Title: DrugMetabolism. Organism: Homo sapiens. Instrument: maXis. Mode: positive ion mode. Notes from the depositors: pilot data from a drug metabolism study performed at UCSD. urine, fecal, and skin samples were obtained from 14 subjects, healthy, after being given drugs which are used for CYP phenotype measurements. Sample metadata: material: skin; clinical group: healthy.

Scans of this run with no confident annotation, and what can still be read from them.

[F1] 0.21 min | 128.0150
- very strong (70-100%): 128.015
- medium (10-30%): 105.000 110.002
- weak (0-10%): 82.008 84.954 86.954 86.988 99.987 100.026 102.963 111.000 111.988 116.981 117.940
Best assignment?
The ion is C5H6NOS+. A better scan would help confirm this.

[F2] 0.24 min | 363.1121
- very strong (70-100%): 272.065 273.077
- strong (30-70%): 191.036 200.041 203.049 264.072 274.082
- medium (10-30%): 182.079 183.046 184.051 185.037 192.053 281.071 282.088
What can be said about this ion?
Neutral losses: C6H12O6 to 183.046. Candidate ion formulas, none certain: C16H19N4O4S+, score 0.34. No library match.

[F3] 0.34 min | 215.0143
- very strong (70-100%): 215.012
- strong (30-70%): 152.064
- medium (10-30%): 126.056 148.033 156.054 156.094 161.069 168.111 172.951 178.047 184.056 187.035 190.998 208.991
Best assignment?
The ion is C6H8NaO7+. Another ion of the same compound would help confirm this.

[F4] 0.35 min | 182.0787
- very strong (70-100%): 136.072 [C6H11NNaO+ (loss of CH2O2)] 165.052 [C7H10NaO3+ (loss of NH3)] 182.078 [C7H13NNaO3+ precursor]
- medium (10-30%): 96.040 119.045 [C6H8NaO+ (loss of CH5NO2)] 123.040 [C5H8NaO2+ (loss of C2H5NO)] 147.041
- weak (0-10%): 87.037 118.059 121.063 137.078 159.967 164.029 166.057
What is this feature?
Best ion formula, uncertain: C7H13NNaO3+. A better scan would help confirm this.

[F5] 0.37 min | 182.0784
- very strong (70-100%): 136.072 [C6H11NNaO+ (loss of CH2O2)] 165.051 [C7H10NaO3+ (loss of NH3)]
- strong (30-70%): 182.077 [C7H13NNaO3+ precursor]
- medium (10-30%): 119.046 [C6H8NaO+ (loss of CH5NO2)] 123.041 [C5H8NaO2+ (loss of C2H5NO)] 147.039
- weak (0-10%): 100.008 120.052 124.041 131.969 137.074 143.995 166.054 178.103
Identity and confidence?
Best ion formula, uncertain: C7H13NNaO3+. A better scan would help confirm this.

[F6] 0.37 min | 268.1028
- very strong (70-100%): 136.057
- strong (30-70%): 268.106 [C10H14N5O4+ precursor]
- medium (10-30%): 137.061
- weak (0-10%): 105.027 119.029 132.097 136.025 141.009 156.075 [C6H10N3O2+] 190.079 [C6H12N3O4+ (loss of C4H2N2)] 219.033 237.054 253.072 260.049
Identity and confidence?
C10H14N5O4+; most likely C10H13N5O4 as [M+H]+. No structure assigned. A better scan would help confirm this.
Structure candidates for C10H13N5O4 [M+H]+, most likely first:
  Adenosine, Nc1ncnc2c1ncn2C1OC(CO)C(O)C1O, p=18%
  2-(6-aminopurin-9-yl)-5-methoxyoxolane-3,4-diol, COC1OC(n2cnc3c(N)ncnc32)C(O)C1O, p=7%
  2-(hydroxymethyl)-5-(2-imino-1H-purin-9-yl)oxolane-3,4-diol, N=c1nc2c(c[nH]1)ncn2C1OC(CO)C(O)C1O, p=3%
  something else, p=72%

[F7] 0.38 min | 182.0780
- very strong (70-100%): 136.072 [C6H11NNaO+ (loss of CH2O2)] 165.051 [C7H10NaO3+ (loss of NH3)] 182.080 [C7H13NNaO3+ precursor]
- medium (10-30%): 123.039 [C5H8NaO2+ (loss of C2H5NO)] 137.078 147.038 166.057
- weak (0-10%): 119.045 [C6H8NaO+ (loss of CH5NO2)] 149.065 152.045 156.977 159.966 162.031 164.059
Identity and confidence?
Best ion formula, uncertain: C7H13NNaO3+. A better scan would help confirm this.

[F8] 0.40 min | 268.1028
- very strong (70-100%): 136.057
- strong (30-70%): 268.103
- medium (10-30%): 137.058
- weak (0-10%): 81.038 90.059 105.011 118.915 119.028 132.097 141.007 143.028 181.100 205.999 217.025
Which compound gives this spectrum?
C10H14N5O4+; most likely C10H13N5O4 as [M+H]+. No structure assigned. A better scan would help confirm this.
Structure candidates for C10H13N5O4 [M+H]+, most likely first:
  Adenosine, Nc1ncnc2c1ncn2C1OC(CO)C(O)C1O, p=18%
  2-(6-aminopurin-9-yl)-5-methoxyoxolane-3,4-diol, COC1OC(n2cnc3c(N)ncnc32)C(O)C1O, p=7%
  2-(hydroxymethyl)-5-(2-imino-1H-purin-9-yl)oxolane-3,4-diol, N=c1nc2c(c[nH]1)ncn2C1OC(CO)C(O)C1O, p=3%
  something else, p=72%

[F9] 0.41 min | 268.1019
- very strong (70-100%): 136.057
- strong (30-70%): 268.102 [C10H14N5O4+ precursor]
- medium (10-30%): 137.061
- weak (0-10%): 98.969 127.035 136.919 149.041 155.037 158.019 [C4H4N3O4+] 171.024 224.070 247.046 251.057 252.108
Annotation?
[M+H]+ of C10H13N5O4; a weak lead is Adenosine, Nc1ncnc2c1ncn2C1OC(CO)C(O)C1O or something close to it. A better scan would help confirm this.
Structure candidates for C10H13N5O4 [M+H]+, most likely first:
  Adenosine, Nc1ncnc2c1ncn2C1OC(CO)C(O)C1O, p=21%
  2-(6-aminopurin-9-yl)-5-methoxyoxolane-3,4-diol, COC1OC(n2cnc3c(N)ncnc32)C(O)C1O, p=5%
  something else, p=74%

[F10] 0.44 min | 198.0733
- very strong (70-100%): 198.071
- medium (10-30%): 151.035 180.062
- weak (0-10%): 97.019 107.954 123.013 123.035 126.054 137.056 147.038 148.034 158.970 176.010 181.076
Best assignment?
Best ion formula, uncertain: C7H13NNaO4+. A better scan would help confirm this.

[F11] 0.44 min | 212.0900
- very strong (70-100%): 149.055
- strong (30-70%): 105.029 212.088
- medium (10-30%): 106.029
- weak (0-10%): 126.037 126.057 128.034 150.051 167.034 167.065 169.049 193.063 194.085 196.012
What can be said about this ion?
C10H14NO4+; most likely C10H10O4 as [M+NH4]+. No structure assigned. Some main peaks are unassigned, so the spectrum may be mixed.

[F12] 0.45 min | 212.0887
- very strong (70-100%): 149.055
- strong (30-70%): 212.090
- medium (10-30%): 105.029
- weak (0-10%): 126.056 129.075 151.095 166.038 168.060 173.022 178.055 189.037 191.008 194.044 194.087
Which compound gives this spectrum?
C10H14NO4+; most likely C10H10O4 as [M+NH4]+. No structure assigned. Some main peaks are unassigned, so the spectrum may be mixed.

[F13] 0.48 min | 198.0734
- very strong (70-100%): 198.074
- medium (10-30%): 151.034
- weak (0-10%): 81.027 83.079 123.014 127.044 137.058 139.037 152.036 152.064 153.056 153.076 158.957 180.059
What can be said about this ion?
Best ion formula, uncertain: C7H13NNaO4+. A better scan would help confirm this.

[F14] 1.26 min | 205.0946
- very strong (70-100%): 188.068 [C11H10NO2+ (loss of NH3)]
- strong (30-70%): 146.056
- weak (0-10%): 105.025 115.051 132.079 132.972 144.074 159.096 163.942 170.056 180.050 189.068 190.083 205.094
Annotation?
[M+H]+ of C11H12N2O2; best candidate, uncertain: Tryptophan, NC(Cc1c[nH]c2ccccc12)C(=O)O. A better scan would help confirm this.
Structure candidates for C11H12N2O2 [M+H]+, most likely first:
  Tryptophan, NC(Cc1c[nH]c2ccccc12)C(=O)O, p=59%
  something else, p=41%

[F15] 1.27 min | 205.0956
- very strong (70-100%): 188.068 [C11H10NO2+ (loss of NH3)]
- medium (10-30%): 146.054 189.070 205.095 [C11H13N2O2+ precursor]
- weak (0-10%): 126.040 141.089 142.061 144.070 159.077 160.095 167.061 170.050 183.060 195.066
Which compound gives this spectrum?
[M+H]+ of C11H12N2O2; best candidate, uncertain: Tryptophan, NC(Cc1c[nH]c2ccccc12)C(=O)O. A better scan would help confirm this.
Structure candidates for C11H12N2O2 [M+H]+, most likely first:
  Tryptophan, NC(Cc1c[nH]c2ccccc12)C(=O)O, p=70%
  something else, p=30%
